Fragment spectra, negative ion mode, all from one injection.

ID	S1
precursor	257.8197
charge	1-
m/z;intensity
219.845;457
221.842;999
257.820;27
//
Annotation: Likely inorganic or metal-containing ion. RT = 5.4 min

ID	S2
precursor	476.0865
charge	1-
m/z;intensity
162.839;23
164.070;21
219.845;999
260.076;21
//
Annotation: Likely inorganic or metal-containing ion. RT = 5.9 min

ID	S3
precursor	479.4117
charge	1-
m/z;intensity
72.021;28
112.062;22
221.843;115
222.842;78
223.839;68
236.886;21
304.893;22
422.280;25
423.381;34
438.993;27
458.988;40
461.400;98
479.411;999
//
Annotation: Ion formula probably C30H55O4-. A better scan would help confirm this. RT = 6.0 min

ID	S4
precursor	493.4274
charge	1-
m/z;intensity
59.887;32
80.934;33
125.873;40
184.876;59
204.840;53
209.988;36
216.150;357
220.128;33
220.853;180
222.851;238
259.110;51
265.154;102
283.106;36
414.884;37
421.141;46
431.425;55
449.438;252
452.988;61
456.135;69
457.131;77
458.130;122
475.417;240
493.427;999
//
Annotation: Ion formula C31H57O4-; adduct and structure open. RT = 6.0 min

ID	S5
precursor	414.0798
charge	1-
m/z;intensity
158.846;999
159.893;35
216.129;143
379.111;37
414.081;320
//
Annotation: Likely inorganic or metal-containing ion. RT = 6.0 min

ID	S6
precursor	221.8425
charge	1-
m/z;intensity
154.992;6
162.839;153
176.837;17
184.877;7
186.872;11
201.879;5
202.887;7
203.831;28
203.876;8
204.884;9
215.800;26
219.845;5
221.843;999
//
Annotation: Likely inorganic or metal-containing ion. RT = 6.4 min

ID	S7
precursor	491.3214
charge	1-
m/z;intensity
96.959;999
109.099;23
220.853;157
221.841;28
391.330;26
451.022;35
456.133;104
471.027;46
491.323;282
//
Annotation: Ion formula probably C29H47O4S-. This ion alone may not settle the call. RT = 6.5 min

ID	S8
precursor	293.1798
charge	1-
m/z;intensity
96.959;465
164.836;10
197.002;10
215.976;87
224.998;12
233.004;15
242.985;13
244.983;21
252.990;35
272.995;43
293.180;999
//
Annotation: Likely formula C14H30O4S ([M-H]-, ion C14H29O4S-). RT = 6.6 min

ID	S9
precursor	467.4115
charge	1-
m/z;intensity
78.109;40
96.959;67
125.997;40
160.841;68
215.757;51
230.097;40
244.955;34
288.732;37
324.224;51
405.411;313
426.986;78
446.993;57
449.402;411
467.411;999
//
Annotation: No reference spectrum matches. Candidate ion formulas, none certain: C29H55O4- 0.94. If right, neutral C29H56O4, [M-H]-. Under C29H55O4-: main product ions: 449.402 C29H53O3-, 405.411 C28H53O-. Mass differences fit H2O to 449.402. RT = 6.6 min

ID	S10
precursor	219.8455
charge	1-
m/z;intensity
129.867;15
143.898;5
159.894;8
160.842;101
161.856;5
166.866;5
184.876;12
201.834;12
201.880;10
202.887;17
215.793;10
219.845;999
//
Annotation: Likely inorganic or metal-containing ion. RT = 6.6 min

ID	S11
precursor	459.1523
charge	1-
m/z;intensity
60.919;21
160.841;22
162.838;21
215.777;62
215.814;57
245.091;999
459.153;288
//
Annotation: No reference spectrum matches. Candidate ion formulas, none certain: C21H23N4O8- 0.18. RT = 6.6 min

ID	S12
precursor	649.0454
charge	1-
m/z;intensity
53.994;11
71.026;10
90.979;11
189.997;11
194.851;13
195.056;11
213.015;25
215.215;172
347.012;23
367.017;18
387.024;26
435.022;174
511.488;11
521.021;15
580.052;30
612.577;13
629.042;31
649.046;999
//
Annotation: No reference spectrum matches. No confident formula. Mass differences fit HF to 629.042. Fragments with one fitting formula: 71.026 C2H3N2O-. RT = 6.6 min

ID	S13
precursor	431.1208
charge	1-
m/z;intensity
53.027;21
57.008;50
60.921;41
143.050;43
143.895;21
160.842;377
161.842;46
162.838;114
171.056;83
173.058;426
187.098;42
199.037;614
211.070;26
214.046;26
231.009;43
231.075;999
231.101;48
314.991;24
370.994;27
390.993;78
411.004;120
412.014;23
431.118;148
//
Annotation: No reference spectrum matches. Candidate ion formulas, none certain: C19H19N4O8- 0.15. RT = 6.7 min

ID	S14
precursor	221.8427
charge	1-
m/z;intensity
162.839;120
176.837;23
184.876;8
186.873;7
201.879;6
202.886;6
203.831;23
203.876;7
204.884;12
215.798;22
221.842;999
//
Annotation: Likely inorganic or metal-containing ion. RT = 6.8 min

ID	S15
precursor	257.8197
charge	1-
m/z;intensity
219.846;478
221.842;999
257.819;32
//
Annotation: Likely inorganic or metal-containing ion. A better scan would help confirm this. RT = 6.9 min

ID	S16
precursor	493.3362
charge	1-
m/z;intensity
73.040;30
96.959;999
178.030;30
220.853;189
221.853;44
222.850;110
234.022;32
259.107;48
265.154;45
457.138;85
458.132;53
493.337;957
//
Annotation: Ion formula probably C29H49O4S-. RT = 6.9 min

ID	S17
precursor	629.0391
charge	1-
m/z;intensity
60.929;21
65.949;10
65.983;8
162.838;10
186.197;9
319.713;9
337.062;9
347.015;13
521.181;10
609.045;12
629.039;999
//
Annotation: Likely inorganic or metal-containing ion. A better scan would help confirm this. RT = 7.0 min

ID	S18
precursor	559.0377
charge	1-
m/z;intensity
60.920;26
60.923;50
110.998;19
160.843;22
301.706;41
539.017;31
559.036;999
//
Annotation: Likely inorganic or metal-containing ion. RT = 7.1 min

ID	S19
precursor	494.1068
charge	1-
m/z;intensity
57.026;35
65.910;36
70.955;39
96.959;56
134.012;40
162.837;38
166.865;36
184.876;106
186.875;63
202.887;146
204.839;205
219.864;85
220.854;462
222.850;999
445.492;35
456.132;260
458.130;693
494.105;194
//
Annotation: Likely inorganic or metal-containing ion. RT = 7.3 min

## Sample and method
Sample origin: Danio rerio
Acquired on: Thermo Q Exactive HF-X Orbitrap
Time: 4 weeks
Method: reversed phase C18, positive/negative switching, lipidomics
Material: muscle
Genotype: tango2 mutant
Sample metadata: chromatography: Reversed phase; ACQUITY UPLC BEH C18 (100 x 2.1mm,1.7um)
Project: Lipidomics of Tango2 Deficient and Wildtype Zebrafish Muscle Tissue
